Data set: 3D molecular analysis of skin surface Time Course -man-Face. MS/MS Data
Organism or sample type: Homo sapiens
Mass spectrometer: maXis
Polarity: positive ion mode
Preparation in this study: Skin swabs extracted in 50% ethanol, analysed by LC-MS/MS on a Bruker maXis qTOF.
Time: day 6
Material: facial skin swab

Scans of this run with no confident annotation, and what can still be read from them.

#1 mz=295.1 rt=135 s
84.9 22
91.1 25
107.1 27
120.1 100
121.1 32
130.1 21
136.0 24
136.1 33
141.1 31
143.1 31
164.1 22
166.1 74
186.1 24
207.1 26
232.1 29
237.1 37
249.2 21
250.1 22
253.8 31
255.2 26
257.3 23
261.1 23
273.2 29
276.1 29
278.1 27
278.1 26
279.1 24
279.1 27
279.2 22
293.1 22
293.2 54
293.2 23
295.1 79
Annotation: Tentative composition C14H19N2O5+. This scan alone may not settle the call. (p = 0.78).
Structure candidates for C14H18N2O5 [M+H]+, most likely first: Glutamylphenylalanine, NC(CCC(=O)NC(Cc1ccccc1)C(=O)O)C(=O)O 0.40; 4-amino-4-[(1-carboxy-2-phenylethyl)carbamoyl]butanoic acid, NC(CCC(=O)O)C(=O)NC(Cc1ccccc1)C(=O)O 0.04; not listed 0.56

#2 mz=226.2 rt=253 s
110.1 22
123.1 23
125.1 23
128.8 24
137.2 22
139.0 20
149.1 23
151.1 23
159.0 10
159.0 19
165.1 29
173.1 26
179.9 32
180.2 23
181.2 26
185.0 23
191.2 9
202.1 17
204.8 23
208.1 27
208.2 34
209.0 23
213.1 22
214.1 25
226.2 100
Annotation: Tentative composition C13H24NO2+. Another ion of the same compound would help confirm this.

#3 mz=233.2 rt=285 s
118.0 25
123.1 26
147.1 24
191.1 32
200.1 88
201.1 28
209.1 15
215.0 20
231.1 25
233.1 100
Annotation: Tentative composition C13H22NaO2+. Another ion of the same compound would help confirm this.

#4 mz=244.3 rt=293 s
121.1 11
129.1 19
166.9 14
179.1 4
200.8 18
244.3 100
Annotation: Tentative composition C15H34NO+.

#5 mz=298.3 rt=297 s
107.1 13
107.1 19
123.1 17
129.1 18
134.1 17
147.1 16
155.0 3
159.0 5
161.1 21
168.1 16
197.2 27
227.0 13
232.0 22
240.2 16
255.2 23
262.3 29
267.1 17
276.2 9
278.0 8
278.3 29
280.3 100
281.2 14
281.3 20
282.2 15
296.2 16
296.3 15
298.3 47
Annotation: Composition C18H36NO2+; not identified further.

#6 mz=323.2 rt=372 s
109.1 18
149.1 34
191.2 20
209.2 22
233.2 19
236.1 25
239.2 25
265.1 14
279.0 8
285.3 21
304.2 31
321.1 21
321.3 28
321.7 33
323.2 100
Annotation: Tentative composition C17H32NaO4+. Another ion of the same compound would help confirm this.

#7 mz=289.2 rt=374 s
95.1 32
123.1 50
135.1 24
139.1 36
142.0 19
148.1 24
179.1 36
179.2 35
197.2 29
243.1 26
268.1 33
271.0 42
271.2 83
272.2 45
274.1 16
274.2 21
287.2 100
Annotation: Tentative composition C16H33O4+.

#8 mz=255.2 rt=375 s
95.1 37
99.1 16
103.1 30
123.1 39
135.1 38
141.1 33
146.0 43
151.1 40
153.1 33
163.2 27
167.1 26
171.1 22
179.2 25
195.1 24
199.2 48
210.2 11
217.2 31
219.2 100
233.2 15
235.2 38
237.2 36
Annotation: Tentative composition C16H31O2+.

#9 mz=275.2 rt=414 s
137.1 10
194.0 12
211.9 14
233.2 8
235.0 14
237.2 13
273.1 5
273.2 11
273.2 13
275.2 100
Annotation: Tentative composition C16H28NaO2+. Another ion of the same compound would help confirm this.

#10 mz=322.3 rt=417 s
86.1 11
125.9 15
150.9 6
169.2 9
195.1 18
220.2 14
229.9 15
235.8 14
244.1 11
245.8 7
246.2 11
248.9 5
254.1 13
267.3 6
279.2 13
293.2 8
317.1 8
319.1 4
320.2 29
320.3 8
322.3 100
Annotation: Tentative composition C18H37NNaO2+. Another ion of the same compound would help confirm this.

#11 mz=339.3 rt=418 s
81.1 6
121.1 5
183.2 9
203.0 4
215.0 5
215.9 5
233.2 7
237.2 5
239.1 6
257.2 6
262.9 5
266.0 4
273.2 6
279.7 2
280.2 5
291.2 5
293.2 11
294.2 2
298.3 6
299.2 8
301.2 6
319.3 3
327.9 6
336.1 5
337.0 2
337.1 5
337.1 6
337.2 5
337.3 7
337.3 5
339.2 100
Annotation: Tentative composition C18H36NaO4+. Another ion of the same compound would help confirm this.

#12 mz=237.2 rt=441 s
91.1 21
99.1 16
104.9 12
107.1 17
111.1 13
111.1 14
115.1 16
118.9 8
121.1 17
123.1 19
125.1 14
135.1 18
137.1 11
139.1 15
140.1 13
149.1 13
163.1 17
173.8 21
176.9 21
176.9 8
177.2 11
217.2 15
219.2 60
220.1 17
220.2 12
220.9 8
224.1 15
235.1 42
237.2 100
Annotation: Tentative composition C16H29O+.

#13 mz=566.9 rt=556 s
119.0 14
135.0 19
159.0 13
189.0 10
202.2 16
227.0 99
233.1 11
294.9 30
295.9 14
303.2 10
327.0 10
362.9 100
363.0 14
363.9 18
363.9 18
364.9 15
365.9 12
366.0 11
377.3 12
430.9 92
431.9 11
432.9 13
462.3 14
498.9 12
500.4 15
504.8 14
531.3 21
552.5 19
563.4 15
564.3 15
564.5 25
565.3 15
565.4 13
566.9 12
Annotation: Reads as inorganic or metal-containing ion. (p = 0.65)

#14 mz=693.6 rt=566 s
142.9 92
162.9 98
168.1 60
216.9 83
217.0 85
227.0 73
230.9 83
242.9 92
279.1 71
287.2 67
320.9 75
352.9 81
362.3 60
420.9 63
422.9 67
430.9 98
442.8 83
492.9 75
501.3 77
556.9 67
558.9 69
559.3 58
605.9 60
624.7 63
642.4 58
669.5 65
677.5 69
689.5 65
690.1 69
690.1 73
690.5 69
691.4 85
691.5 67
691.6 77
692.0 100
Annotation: Reads as inorganic or metal-containing ion. (p = 0.65)

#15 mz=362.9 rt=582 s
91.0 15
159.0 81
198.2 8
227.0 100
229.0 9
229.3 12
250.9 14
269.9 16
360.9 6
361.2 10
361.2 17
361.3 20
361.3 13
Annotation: Reads as inorganic or metal-containing ion. (p = 0.80)

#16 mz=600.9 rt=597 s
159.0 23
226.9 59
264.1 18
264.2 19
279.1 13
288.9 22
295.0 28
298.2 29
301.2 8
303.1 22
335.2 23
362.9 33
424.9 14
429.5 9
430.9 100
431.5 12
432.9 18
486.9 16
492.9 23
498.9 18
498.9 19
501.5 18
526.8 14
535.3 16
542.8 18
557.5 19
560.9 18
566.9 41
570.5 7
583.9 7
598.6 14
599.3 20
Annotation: Reads as inorganic or metal-containing ion. (p = 0.65)

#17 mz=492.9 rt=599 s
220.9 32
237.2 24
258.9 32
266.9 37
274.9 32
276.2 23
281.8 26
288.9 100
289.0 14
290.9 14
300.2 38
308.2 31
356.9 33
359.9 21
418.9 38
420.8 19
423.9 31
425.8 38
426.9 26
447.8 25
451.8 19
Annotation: Reads as inorganic or metal-containing ion. (p = 0.65)
